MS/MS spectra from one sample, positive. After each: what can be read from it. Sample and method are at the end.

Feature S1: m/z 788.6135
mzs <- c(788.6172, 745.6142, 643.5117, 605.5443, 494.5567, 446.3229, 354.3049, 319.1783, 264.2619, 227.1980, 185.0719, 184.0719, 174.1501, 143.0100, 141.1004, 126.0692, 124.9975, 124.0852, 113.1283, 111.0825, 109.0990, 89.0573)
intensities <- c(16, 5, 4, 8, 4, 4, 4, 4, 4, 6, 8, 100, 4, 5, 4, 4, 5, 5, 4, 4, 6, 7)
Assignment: Best ion formula, uncertain: C44H87NO8P+. Retention 713 s.

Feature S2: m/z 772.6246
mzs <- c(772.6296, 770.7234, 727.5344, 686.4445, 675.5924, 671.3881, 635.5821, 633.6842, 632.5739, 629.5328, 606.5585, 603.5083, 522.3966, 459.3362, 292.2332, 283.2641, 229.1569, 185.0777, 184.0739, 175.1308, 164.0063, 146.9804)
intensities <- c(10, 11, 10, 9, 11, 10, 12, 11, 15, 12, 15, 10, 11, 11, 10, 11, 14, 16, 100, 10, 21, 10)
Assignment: Best ion formula, uncertain: C44H87NO7P+. A better scan would help confirm this. Retention 736 s.

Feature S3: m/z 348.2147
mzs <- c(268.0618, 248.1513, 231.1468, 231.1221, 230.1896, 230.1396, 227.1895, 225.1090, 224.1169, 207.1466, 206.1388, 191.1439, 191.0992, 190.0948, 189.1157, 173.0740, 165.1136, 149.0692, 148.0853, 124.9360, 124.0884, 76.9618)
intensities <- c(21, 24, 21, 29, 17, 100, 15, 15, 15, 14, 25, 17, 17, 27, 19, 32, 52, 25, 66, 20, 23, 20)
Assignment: No formula scored well. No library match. Retention 791 s.

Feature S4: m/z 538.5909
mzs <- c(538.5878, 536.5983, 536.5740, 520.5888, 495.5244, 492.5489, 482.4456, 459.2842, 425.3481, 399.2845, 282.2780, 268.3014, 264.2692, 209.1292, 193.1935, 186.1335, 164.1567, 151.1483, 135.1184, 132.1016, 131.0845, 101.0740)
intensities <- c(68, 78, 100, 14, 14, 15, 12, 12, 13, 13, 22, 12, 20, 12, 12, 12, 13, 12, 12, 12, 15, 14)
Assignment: Mass differences fit C2H6O to 492.5489. By mass alone: 151.1483 C11H19+. No formula scored well. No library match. Retention 784 s.

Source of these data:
MS platform: maXis
Sample metadata: run type: blank
Study: CF Sputum vs. Food
MassIVE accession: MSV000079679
